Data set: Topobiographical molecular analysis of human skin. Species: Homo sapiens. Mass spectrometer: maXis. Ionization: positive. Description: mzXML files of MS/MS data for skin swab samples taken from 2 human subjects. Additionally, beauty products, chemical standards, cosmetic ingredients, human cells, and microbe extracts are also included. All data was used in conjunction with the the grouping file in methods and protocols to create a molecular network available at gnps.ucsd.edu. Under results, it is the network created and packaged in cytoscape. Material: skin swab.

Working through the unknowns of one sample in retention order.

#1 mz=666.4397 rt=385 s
97.098 ; intensité 0.041 / 98.984 ; intensité 0.045 (H4O4P+) / 100.041 ; intensité 0.041 / 104.107 ; intensité 0.066 (C5H14NO+) / 116.061 ; intensité 0.043 / 119.049 ; intensité 0.043 (C8H7O+) / 124.998 ; intensité 0.328 (C2H6O4P+) / 141.126 ; intensité 0.043 (C9H17O+) / 145.105 ; intensité 0.039 / 172.946 ; intensité 0.043 (CH2O8P+) / 177.109 ; intensité 0.049 (C8H17O4+) / 184.073 ; intensité 1.000 / 185.076 ; intensité 0.098 / 193.166 ; intensité 0.039 / 195.122 ; intensité 0.054 (C8H19O5+) / 201.076 ; intensité 0.045 (C9H13O5+) / 205.137 ; intensité 0.041 / 221.949 ; intensité 0.039 / 269.078 ; intensité 0.038 / 281.260 ; intensité 0.041 / 317.696 ; intensité 0.043 / 333.166 ; intensité 0.045 / 352.693 ; intensité 0.038 / 360.702 ; intensité 0.039 / 365.132 ; intensité 0.103 / 366.139 ; intensité 0.099 / 371.220 ; intensité 0.071 / 425.268 ; intensité 0.038 / 518.755 ; intensité 0.049 / 547.554 ; intensité 0.051 / 569.363 ; intensité 0.041 / 608.487 ; intensité 0.038 / 644.719 ; intensité 0.045 / 663.431 ; intensité 0.058 / 664.435 ; intensité 0.039 / 666.432 ; intensité 0.979 (C33H65NO10P+ precursor)
Annotation: Ion formula probably C33H65NO10P+. This scan alone may not settle the call. (p = 0.67)

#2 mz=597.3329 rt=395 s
100.081 ; intensité 0.062 / 125.098 ; intensité 0.062 / 138.960 ; intensité 0.062 / 139.016 ; intensité 0.054 / 144.149 ; intensité 0.049 / 161.082 ; intensité 0.052 / 173.154 ; intensité 0.106 (C10H21O2+) / 193.086 ; intensité 0.049 / 199.125 ; intensité 0.057 / 201.122 ; intensité 0.083 / 205.000 ; intensité 0.052 (C3H9O8S+) / 207.081 ; intensité 0.054 / 209.143 ; intensité 0.049 / 216.943 ; intensité 0.049 / 223.106 ; intensité 0.060 / 227.178 ; intensité 0.049 / 231.193 ; intensité 0.086 (C13H27O3+) / 232.125 ; intensité 0.065 / 238.033 ; intensité 0.062 / 240.231 ; intensité 0.052 / 245.158 ; intensité 0.049 (C13H25O2S+) / 255.148 ; intensité 0.054 / 265.214 ; intensité 0.062 / 328.192 ; intensité 0.060 / 355.233 ; intensité 0.067 (C16H35O8+) / 370.311 ; intensité 0.060 / 393.220 ; intensité 0.062 / 397.243 ; intensité 0.060 (C18H37O9+) / 407.286 ; intensité 0.075 / 438.282 ; intensité 0.060 / 463.244 ; intensité 0.057 / 471.270 ; intensité 0.057 / 517.145 ; intensité 0.060 / 517.369 ; intensité 1.000 (C26H54NaO8+ (SO3 lost)) / 517.452 ; intensité 0.096 / 518.374 ; intensité 0.267
Annotation: Tentatively CCCCCCCCCCCCOCCOCCOCCOCCOCCOCCOCCOS(=O)(=O)O or a related isomer (C26H54O11S, [M+Na]+). This scan alone may not settle the call. (p = 0.56).
Possible structures for C26H54O11S [M+Na]+ (probability): 0.56 CCCCCCCCCCCCOCCOCCOCCOCCOCCOCCOCCOS(=O)(=O)O | 0.44 not listed

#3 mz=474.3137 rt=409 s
105.067 ; intensité 0.055 / 107.048 ; intensité 0.058 (C7H7O+) / 107.087 ; intensité 0.084 / 135.057 ; intensité 0.068 / 137.133 ; intensité 0.053 (C10H17+) / 147.049 ; intensité 0.053 / 173.079 ; intensité 0.053 (C8H13O4+) / 177.109 ; intensité 0.050 (C8H17O4+) / 181.084 ; intensité 0.063 (C10H13O3+) / 181.127 ; intensité 0.050 / 188.100 ; intensité 0.063 / 188.151 ; intensité 0.050 / 199.119 ; intensité 0.063 / 203.061 ; intensité 0.055 / 207.974 ; intensité 0.050 / 210.116 ; intensité 0.058 (C8H20NO3S+) / 215.178 ; intensité 0.050 (C16H23+) / 237.156 ; intensité 0.050 / 244.176 ; intensité 0.053 / 247.092 ; intensité 0.063 / 255.243 ; intensité 0.050 / 265.253 ; intensité 0.055 (C18H33O+) / 267.212 ; intensité 0.053 / 271.261 ; intensité 0.097 (C17H35O2+) / 277.145 ; intensité 0.047 / 351.194 ; intensité 0.063 / 373.229 ; intensité 0.055 / 377.324 ; intensité 1.000 (C21H45O5+ (H3NO3S lost)) / 378.330 ; intensité 0.155 / 384.738 ; intensité 0.074 / 394.352 ; intensité 0.155 / 413.166 ; intensité 0.061 / 439.273 ; intensité 0.055 (C21H43O7S+ (H2O + NH3 lost)) / 455.348 ; intensité 0.053 / 456.383 ; intensité 0.055 / 464.240 ; intensité 0.050
Annotation: Ion formula probably C21H48NO8S+. This scan alone may not settle the call. (p = 0.70).
Possible structures for C21H44O8S [M+NH4]+ (probability): 0.32 CCCCCCCCCCCCCOCCOCCOCCOCCOS(=O)(=O)O | 0.68 not listed

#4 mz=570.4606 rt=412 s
97.028 ; intensité 0.034 (C5H5O2+) / 113.056 ; intensité 0.041 / 131.071 ; intensité 0.034 (C6H11O3+) / 133.086 ; intensité 0.176 (C6H13O3+) / 175.098 ; intensité 0.055 / 177.115 ; intensité 0.150 / 183.210 ; intensité 0.051 (C13H27+) / 209.114 ; intensité 0.036 (C12H17O3+) / 215.125 ; intensité 0.039 (C11H19O4+) / 219.103 ; intensité 0.042 / 221.139 ; intensité 0.053 / 239.146 ; intensité 0.055 (C10H23O6+) / 265.160 ; intensité 0.041 / 271.268 ; intensité 0.051 / 272.266 ; intensité 0.039 / 283.261 ; intensité 0.067 (C18H35O2+) / 309.188 ; intensité 0.047 (C14H29O7+) / 315.293 ; intensité 0.042 / 327.198 ; intensité 0.056 (C14H31O8+) / 328.203 ; intensité 0.037 / 353.216 ; intensité 0.051 / 354.244 ; intensité 0.034 (C16H36NO7+) / 356.238 ; intensité 0.034 / 369.256 ; intensité 0.041 / 371.227 ; intensité 0.321 (C16H35O9+) / 372.228 ; intensité 0.112 / 398.362 ; intensité 0.041 / 413.385 ; intensité 0.048 / 425.256 ; intensité 0.037 / 509.408 ; intensité 0.051 (C27H57O8+ (C2H7NO lost)) / 527.989 ; intensité 0.045 / 551.320 ; intensité 0.034 / 553.429 ; intensité 0.802 (C29H61O9+ (NH3 lost)) / 554.430 ; intensité 0.182 / 555.436 ; intensité 0.081 / 570.458 ; intensité 1.000 (C29H64NO9+ precursor)
Annotation: Ion formula probably C29H64NO9+. (p = 0.62).
Possible structures for C29H60O9 [M+NH4]+ (probability): 0.28 CCCCCCCCCCCCCOCCOCCOCCOCCOCCOCCOCCOCCO | 0.04 CC(C)CCCCCCCCCCOCCOCCOCCOCCOCCOCCOCCOCCO | 0.68 not listed

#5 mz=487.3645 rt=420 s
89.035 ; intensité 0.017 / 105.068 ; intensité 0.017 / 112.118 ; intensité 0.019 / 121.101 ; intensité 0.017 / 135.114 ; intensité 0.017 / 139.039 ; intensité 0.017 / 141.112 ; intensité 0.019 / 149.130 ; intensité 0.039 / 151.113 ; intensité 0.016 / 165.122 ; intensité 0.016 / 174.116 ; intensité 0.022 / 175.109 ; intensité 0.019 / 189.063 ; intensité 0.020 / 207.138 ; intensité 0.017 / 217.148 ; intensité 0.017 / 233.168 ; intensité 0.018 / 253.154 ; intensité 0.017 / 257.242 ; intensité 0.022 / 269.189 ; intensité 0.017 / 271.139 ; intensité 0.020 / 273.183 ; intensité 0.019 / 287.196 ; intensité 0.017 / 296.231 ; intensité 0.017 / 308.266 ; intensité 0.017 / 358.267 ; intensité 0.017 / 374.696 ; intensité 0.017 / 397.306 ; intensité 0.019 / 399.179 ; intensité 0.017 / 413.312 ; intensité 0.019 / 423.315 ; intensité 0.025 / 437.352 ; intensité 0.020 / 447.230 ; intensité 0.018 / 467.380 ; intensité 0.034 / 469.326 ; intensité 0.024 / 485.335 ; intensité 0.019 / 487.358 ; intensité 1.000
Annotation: Ion formula probably C25H52NaO7+. Another ion of the same compound would help confirm this.

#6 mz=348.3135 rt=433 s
95.086 ; intensité 0.040 (C7H11+) / 106.073 ; intensité 0.031 / 107.087 ; intensité 0.039 / 109.100 ; intensité 0.076 (C8H13+) / 123.115 ; intensité 0.060 (C9H15+) / 125.131 ; intensité 0.065 (C9H17+) / 131.083 ; intensité 0.034 / 137.130 ; intensité 0.058 (C10H17+) / 139.148 ; intensité 0.036 / 149.130 ; intensité 0.031 / 151.145 ; intensité 0.040 / 153.126 ; intensité 0.034 / 165.164 ; intensité 0.039 / 166.172 ; intensité 0.036 / 179.073 ; intensité 0.034 / 189.164 ; intensité 0.032 / 201.164 ; intensité 0.032 / 217.048 ; intensité 0.042 / 217.186 ; intensité 0.031 / 225.029 ; intensité 0.039 / 239.236 ; intensité 0.693 (C16H31O+) / 240.237 ; intensité 0.168 / 257.244 ; intensité 0.118 (C16H33O2+ (C3H9NO2 lost)) / 265.214 ; intensité 0.034 / 267.186 ; intensité 0.032 / 275.259 ; intensité 0.042 / 306.193 ; intensité 0.034 / 308.268 ; intensité 0.036 / 313.273 ; intensité 1.000 (C19H37O3+ (H2O + NH3 lost)) / 314.276 ; intensité 0.262 / 315.238 ; intensité 0.040 / 326.153 ; intensité 0.057 / 331.283 ; intensité 0.086 (C19H39O4+ (NH3 lost)) / 332.282 ; intensité 0.032 / 333.290 ; intensité 0.036 / 346.219 ; intensité 0.034
Annotation: Tentatively the lipid MG 16:0 (C19H38O4, [M+NH4]+). (p = 0.53)

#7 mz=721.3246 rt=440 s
133.085 ; intensité 0.091 (C6H13O3+) / 146.092 ; intensité 0.043 / 177.091 ; intensité 0.101 (C11H13O2+) / 178.092 ; intensité 0.056 / 221.137 ; intensité 0.048 (C10H21O5+) / 222.147 ; intensité 0.043 / 223.163 ; intensité 0.046 / 232.075 ; intensité 0.086 / 250.084 ; intensité 0.129 / 251.088 ; intensité 0.083 / 254.146 ; intensité 0.045 / 267.173 ; intensité 0.065 / 285.856 ; intensité 0.050 / 301.201 ; intensité 0.066 (C16H29O5+) / 311.294 ; intensité 0.184 (C20H39O2+) / 312.294 ; intensité 0.066 / 319.904 ; intensité 0.050 / 358.192 ; intensité 0.045 / 361.261 ; intensité 0.058 / 365.136 ; intensité 0.141 / 375.409 ; intensité 0.046 / 403.054 ; intensité 0.046 / 420.233 ; intensité 0.048 / 442.671 ; intensité 0.046 / 461.285 ; intensité 0.043 / 463.500 ; intensité 0.051 / 471.711 ; intensité 0.045 / 501.678 ; intensité 0.045 / 565.494 ; intensité 0.048 / 601.056 ; intensité 0.045 / 626.669 ; intensité 0.048 / 628.377 ; intensité 0.045 / 708.972 ; intensité 0.063 / 711.954 ; intensité 0.071 / 712.495 ; intensité 0.045 / 721.317 ; intensité 1.000 (C38H50NaO12+ precursor)
Annotation: Ion formula probably C38H50NaO12+. This scan alone may not settle the call. (p = 0.72)

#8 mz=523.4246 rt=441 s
106.034 ; intensité 0.053 / 121.103 ; intensité 0.064 / 133.084 ; intensité 0.117 / 137.054 ; intensité 0.051 / 155.065 ; intensité 0.066 / 177.111 ; intensité 0.122 / 186.089 ; intensité 0.053 / 186.149 ; intensité 0.051 / 197.227 ; intensité 0.075 (C14H29+) / 205.014 ; intensité 0.051 / 219.136 ; intensité 0.051 (C14H19O2+) / 230.112 ; intensité 0.060 / 233.141 ; intensité 0.051 / 239.238 ; intensité 0.132 (C16H31O+) / 240.123 ; intensité 0.058 / 252.129 ; intensité 0.077 / 263.146 ; intensité 0.051 (C12H23O6+) / 283.262 ; intensité 1.000 (C18H35O2+) / 284.265 ; intensité 0.573 / 285.269 ; intensité 0.092 / 286.272 ; intensité 0.053 / 303.153 ; intensité 0.053 / 327.199 ; intensité 0.077 (C14H31O8+) / 327.714 ; intensité 0.075 / 331.167 ; intensité 0.058 / 347.168 ; intensité 0.109 / 393.258 ; intensité 0.085 / 479.386 ; intensité 0.088 (C26H55O7+ (C2H4O lost)) / 480.402 ; intensité 0.056 / 512.321 ; intensité 0.117 / 512.824 ; intensité 0.066 / 520.314 ; intensité 0.083 / 520.825 ; intensité 0.094 / 521.226 ; intensité 0.085 / 521.305 ; intensité 0.073 / 521.358 ; intensité 0.062
Annotation: C28H59O8+; most likely C28H58O8 as [M+H]+. No structure assigned. This scan alone may not settle the call. (p = 0.73).
Possible structures for C28H58O8 [M+H]+ (probability): 0.32 CCCCCCCCCCCCCCOCCOCCOCCOCCOCCOCCOCCO | 0.68 not listed

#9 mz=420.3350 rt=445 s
115.052 ; intensité 0.061 (C9H7+) / 130.076 ; intensité 0.045 / 131.083 ; intensité 0.045 / 133.082 ; intensité 0.057 / 144.068 ; intensité 0.054 / 150.134 ; intensité 0.064 / 171.137 ; intensité 1.000 (C10H19O2+) / 172.141 ; intensité 0.142 / 193.194 ; intensité 0.045 (C14H25+) / 199.147 ; intensité 0.047 (C15H19+) / 217.033 ; intensité 0.057 / 235.161 ; intensité 0.045 / 258.232 ; intensité 0.052 / 271.260 ; intensité 0.061 (C17H35O2+) / 273.253 ; intensité 0.045 (C20H33+) / 274.172 ; intensité 0.038 / 280.200 ; intensité 0.047 / 303.204 ; intensité 0.050 / 339.279 ; intensité 0.158 / 349.218 ; intensité 0.050 / 349.288 ; intensité 0.047 / 359.178 ; intensité 0.064 / 372.237 ; intensité 0.047 / 383.330 ; intensité 0.045 / 400.316 ; intensité 0.047 / 401.213 ; intensité 0.038 / 405.310 ; intensité 0.031 / 418.337 ; intensité 0.050
Annotation: Ion formula probably C22H46NO6+. Another ion of the same compound would help confirm this. (p = 0.66)

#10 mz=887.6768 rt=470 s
115.076 ; intensité 0.080 (C6H11O2+) / 115.113 ; intensité 0.297 / 117.092 ; intensité 0.133 (C6H13O2+) / 118.098 ; intensité 0.080 / 142.937 ; intensité 0.073 / 159.137 ; intensité 0.187 (C9H19O2+) / 173.153 ; intensité 1.000 (C10H21O2+) / 174.151 ; intensité 0.167 / 175.133 ; intensité 0.120 (C9H19O3+) / 187.110 ; intensité 0.077 (C13H15O+) / 189.038 ; intensité 0.080 (C7H9O6+) / 191.160 ; intensité 0.110 / 231.195 ; intensité 0.900 (C13H27O3+) / 232.195 ; intensité 0.207 / 233.173 ; intensité 0.243 (C12H25O4+) / 234.176 ; intensité 0.077 / 249.206 ; intensité 0.130 (C13H29O4+) / 250.204 ; intensité 0.127 / 289.235 ; intensité 0.343 (C16H33O4+) / 290.238 ; intensité 0.127 / 291.213 ; intensité 0.293 (C15H31O5+) / 307.244 ; intensité 0.143 (C16H35O5+) / 347.276 ; intensité 0.200 (C19H39O5+) / 349.257 ; intensité 0.103 (C18H37O6+) / 365.292 ; intensité 0.090 (C19H41O6+) / 367.267 ; intensité 0.093 (C18H39O7+) / 383.312 ; intensité 0.120 (C23H43O4+) / 405.318 ; intensité 0.137 (C22H45O6+) / 426.249 ; intensité 0.090 / 465.333 ; intensité 0.077 (C31H45O3+) / 485.250 ; intensité 0.270 / 486.256 ; intensité 0.267 / 517.298 ; intensité 0.077 / 716.521 ; intensité 0.080 / 884.607 ; intensité 0.153 / 885.547 ; intensité 0.077
Annotation: Ion formula probably C46H95O15+. Class: Organooxygen compounds. (p = 0.73).
Possible structures for C46H94O15 [M+H]+ (probability): 0.32 CCCCOCC(C)OCC(C)OCC(C)OCC(C)OCC(C)OCC(C)OCC(C)OCC(C)OCC(C)OCC(C)OCC(C)OCC(C)OCC(C)OCC(C)O | 0.27 CCCCOC(C)COC(C)COC(C)COC(C)COC(C)COC(C)COC(C)COC(C)COC(C)COC(C)COC(C)COC(C)COC(C)COC(C)CO | 0.41 not listed

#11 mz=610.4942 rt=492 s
109.100 ; intensité 0.040 / 311.293 ; intensité 1.000 (C20H39O2+) / 312.297 ; intensité 0.200 / 313.298 ; intensité 0.049 / 593.462 ; intensité 0.335 (C32H65O9+ (NH3 lost)) / 594.464 ; intensité 0.135 / 595.462 ; intensité 0.040 / 610.487 ; intensité 0.436 (C32H68NO9+ precursor)
Annotation: Tentatively CCCCCCCCCCCCCCCCCC(=O)OCCOCCOCCOCCOCCOCCOCCO or a related isomer (C32H64O9, [M+NH4]+). (p = 0.55).
Possible structures for C32H64O9 [M+NH4]+ (probability): 0.55 CCCCCCCCCCCCCCCCCC(=O)OCCOCCOCCOCCOCCOCCOCCO | 0.45 not listed

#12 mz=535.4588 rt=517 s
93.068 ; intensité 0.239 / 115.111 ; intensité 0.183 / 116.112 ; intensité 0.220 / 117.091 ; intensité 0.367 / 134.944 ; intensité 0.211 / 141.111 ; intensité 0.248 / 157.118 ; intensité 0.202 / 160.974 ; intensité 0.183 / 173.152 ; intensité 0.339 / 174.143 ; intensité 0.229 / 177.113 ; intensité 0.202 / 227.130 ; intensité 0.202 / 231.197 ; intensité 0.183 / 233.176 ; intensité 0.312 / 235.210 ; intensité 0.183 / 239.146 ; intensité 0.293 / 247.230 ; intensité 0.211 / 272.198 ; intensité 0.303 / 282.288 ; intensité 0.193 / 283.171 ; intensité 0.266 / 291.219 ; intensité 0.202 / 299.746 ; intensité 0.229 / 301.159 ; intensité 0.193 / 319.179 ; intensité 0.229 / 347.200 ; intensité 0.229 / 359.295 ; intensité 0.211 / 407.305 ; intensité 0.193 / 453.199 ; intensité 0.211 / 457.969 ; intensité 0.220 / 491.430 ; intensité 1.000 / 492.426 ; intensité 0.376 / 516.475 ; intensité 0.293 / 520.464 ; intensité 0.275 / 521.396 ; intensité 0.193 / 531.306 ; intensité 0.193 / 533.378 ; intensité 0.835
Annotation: Ion formula probably C30H63O7+. Another ion of the same compound would help confirm this. Much of the strong signal is not assigned to this ion.

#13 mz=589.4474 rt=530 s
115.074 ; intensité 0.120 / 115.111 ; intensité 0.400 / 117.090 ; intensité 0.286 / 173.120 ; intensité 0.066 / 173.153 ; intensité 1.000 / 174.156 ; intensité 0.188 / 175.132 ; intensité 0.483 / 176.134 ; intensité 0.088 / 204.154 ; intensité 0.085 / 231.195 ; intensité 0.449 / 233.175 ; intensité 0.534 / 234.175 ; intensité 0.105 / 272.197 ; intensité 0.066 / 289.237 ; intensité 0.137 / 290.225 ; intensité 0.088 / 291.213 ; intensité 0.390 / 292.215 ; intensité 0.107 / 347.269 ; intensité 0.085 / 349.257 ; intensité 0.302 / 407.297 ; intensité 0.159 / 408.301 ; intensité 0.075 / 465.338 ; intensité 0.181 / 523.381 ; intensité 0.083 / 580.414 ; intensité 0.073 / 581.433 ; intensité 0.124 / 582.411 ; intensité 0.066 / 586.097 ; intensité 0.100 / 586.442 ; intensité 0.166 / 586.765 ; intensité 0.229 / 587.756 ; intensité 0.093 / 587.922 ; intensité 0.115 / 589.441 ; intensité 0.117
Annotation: Ion formula probably C32H62NO8+. The selected precursor is its M+1 isotope peak. (p = 0.55)

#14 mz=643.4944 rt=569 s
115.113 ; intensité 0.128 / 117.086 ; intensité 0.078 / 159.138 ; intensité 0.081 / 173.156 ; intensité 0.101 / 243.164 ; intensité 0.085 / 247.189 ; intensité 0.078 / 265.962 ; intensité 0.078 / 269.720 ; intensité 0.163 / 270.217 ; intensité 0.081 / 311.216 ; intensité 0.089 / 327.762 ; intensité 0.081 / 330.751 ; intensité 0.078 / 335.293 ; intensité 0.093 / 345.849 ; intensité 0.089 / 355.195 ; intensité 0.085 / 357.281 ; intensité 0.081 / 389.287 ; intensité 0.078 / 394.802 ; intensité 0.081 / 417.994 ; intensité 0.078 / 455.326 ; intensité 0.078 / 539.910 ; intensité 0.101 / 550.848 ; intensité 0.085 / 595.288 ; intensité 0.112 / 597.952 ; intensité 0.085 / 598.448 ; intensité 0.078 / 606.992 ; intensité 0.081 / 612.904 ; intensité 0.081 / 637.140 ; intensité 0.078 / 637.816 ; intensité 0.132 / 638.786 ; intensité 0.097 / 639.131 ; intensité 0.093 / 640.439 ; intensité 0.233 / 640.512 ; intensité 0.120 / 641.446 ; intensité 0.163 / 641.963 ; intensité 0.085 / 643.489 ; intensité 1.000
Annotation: Ion formula probably C36H68NO8+. The selected precursor is its M+1 isotope peak.

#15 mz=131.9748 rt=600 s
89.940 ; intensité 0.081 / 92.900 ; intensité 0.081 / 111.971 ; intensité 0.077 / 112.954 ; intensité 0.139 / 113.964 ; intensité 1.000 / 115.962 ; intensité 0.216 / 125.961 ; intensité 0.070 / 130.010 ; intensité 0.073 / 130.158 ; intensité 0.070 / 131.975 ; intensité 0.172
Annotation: Reads as inorganic or metal-containing ion. (p = 0.80)
